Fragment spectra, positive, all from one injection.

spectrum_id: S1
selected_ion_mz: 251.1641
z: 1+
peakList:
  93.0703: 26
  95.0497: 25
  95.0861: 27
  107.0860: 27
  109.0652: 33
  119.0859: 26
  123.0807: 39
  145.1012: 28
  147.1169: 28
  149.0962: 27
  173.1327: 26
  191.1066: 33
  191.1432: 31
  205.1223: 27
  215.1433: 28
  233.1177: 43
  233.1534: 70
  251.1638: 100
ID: Fragment formulas: 233.1534 C15H21O2+, 191.1432 C13H19O+, 191.1066 C12H15O2+, 109.0652 C7H9O+. Ion C15H23O3+, likely [M+H]+ of C15H22O3; structure open. Confidence 0.89. Eluted at 7.2 min.

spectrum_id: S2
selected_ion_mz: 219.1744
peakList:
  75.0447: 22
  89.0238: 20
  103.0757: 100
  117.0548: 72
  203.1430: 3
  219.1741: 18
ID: The ion is C15H23O+. This scan alone may not settle the call. Some main peaks are unassigned, so the spectrum may be mixed. Eluted at 7.3 min.

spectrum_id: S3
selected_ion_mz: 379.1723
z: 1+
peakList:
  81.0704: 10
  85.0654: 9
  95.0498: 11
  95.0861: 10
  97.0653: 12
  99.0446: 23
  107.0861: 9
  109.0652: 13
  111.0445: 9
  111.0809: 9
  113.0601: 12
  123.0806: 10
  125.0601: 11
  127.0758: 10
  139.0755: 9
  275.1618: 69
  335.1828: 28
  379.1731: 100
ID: Tentative composition C18H28NaO7+. This ion alone may not settle the call. Confidence 0.85. Eluted at 7.3 min.

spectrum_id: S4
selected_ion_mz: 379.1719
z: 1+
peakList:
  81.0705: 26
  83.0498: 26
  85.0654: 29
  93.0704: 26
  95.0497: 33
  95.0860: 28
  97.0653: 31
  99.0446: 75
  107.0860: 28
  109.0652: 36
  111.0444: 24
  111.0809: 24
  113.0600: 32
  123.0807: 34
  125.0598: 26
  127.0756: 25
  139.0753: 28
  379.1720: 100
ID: Tentative composition C18H28NaO7+. This ion alone may not settle the call. Confidence 0.52. Eluted at 7.4 min.

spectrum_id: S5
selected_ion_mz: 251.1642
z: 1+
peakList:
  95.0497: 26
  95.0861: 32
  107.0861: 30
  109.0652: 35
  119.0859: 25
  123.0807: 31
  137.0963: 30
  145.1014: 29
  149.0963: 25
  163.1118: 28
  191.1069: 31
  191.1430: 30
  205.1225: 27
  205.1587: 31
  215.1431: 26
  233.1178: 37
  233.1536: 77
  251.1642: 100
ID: Fragments: 233.1536 C15H21O2+, 109.0652 C7H9O+, 95.0861 C7H11+. Ion C15H23O3+, likely [M+H]+ of C15H22O3; structure open. Confidence 0.89. Eluted at 7.5 min.

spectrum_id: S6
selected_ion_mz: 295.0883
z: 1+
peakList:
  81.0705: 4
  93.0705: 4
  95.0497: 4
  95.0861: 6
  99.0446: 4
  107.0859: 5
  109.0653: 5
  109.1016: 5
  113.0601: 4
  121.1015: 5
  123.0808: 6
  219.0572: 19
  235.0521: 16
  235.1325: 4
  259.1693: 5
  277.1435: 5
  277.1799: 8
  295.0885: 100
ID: Tentative composition C18H16O2P+. Eluted at 7.5 min.

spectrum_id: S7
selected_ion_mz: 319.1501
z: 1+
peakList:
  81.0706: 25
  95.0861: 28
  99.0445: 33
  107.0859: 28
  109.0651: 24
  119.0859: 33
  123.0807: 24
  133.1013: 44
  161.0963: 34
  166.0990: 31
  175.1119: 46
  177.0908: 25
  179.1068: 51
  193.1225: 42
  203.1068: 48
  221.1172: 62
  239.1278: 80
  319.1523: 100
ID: Tentative composition C16H24NaO5+. Confidence 0.63. Eluted at 7.5 min.

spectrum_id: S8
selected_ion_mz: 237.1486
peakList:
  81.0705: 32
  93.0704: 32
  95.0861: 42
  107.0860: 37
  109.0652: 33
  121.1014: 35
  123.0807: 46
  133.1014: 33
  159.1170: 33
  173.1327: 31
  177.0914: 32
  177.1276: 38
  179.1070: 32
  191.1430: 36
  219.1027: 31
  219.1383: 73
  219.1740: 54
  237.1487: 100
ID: Ion C14H21O3+, likely [M+H]+ of C14H20O3; structure open. Confidence 0.84. Eluted at 7.5 min.

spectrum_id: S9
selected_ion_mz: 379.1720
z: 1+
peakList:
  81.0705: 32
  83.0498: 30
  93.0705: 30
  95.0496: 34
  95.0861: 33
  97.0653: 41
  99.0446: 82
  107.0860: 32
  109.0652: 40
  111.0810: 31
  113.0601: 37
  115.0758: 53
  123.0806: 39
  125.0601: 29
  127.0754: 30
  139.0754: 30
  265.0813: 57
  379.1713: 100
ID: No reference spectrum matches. Candidate ion formulas, none certain: C16H31N2O4S2+, score 0.27. Low-mass fragments fit 115.0758 C6H11O2+, 113.0601 C6H9O2+, 109.0652 C7H9O+, 107.0860 C8H11+, 99.0446 C5H7O2+, 97.0653 C6H9O+, 95.0861 C7H11+, 95.0496 C6H7O+. Eluted at 7.6 min.

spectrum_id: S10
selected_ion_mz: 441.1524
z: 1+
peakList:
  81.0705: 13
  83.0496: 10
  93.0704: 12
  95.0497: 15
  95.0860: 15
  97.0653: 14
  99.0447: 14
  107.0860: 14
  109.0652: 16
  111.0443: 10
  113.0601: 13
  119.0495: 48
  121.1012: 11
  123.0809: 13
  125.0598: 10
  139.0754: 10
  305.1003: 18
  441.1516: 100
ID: Ion C22H26NaO8+, likely [M+Na]+ of C22H26O8; structure open. Likely class: Benzene and substituted derivatives. This scan alone may not settle the call. Confidence 0.91. Eluted at 7.6 min.

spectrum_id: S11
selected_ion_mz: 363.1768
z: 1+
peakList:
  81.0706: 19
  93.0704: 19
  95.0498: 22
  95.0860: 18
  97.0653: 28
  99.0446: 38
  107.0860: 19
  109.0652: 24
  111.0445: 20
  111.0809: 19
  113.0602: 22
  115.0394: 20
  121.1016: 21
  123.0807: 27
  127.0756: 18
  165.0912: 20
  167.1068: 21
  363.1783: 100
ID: Tentative composition C18H28NaO6+. This ion alone may not settle the call. Confidence 0.75. Eluted at 7.6 min.

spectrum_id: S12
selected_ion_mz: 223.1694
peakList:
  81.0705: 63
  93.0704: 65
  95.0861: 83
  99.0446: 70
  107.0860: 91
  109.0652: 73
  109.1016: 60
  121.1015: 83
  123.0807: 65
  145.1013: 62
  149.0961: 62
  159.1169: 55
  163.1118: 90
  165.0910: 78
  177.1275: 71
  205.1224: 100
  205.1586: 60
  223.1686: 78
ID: Assigned ions: 163.1118 C11H15O+, 107.0860 C8H11+, 95.0861 C7H11+. The ion is C14H23O2+. Confidence 1.00. Eluted at 7.6 min.

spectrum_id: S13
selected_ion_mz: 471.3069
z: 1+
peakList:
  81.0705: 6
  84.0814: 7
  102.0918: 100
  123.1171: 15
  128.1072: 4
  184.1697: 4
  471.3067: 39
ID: Fragment formulas: 123.1171 C9H15+, 102.0918 C5H12NO+. Tentative composition C24H43N2O7+. Confidence 0.80. Eluted at 7.6 min.

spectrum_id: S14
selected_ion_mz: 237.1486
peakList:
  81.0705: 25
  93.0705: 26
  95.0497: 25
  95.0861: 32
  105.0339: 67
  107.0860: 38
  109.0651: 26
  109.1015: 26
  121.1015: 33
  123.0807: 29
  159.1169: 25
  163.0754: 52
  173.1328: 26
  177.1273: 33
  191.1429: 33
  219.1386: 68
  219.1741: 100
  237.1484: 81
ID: Main product ions: 219.1386 C14H19O2+, 163.0754 C10H11O2+, 107.0860 C8H11+, 105.0339 C7H5O+. Ion C14H21O3+, likely [M+H]+ of C14H20O3; structure open. Confidence 0.89. Eluted at 7.6 min.

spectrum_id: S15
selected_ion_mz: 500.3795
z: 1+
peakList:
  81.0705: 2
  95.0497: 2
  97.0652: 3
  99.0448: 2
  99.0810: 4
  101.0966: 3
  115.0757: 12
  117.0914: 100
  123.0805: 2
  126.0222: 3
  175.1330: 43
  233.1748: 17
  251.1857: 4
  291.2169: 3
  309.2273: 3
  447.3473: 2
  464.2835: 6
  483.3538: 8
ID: Fragments: 233.1748 C12H25O4+, 175.1330 C9H19O3+, 117.0914 C6H13O2+. [M+NH4]+ of C24H50O9, probably PPG (8), CC(O)COC(C)COC(C)COC(C)COC(C)COC(C)COC(C)COC(C)CO. Likely class: Organooxygen compounds. Confidence 0.75. Eluted at 7.7 min.
Structure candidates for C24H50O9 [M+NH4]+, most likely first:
PPG (8), CC(O)COC(C)COC(C)COC(C)COC(C)COC(C)COC(C)COC(C)CO, p=75%
OCCCOCCCOCCCOCCCOCCCOCCCOCCCOCCCO, p=5%
CC(O)COC(C)COC(C)COC(C)COCC(C)OCC(C)OCC(C)OCC(C)O, p=4%
not listed, p=16%

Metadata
Source given for the study: Lingulodinium
MS platform: Q Exactive
Sample: method: positive mode; setting: coastal pier, red tide bloom; material: sea spray aerosol (PPL extracted)
Title: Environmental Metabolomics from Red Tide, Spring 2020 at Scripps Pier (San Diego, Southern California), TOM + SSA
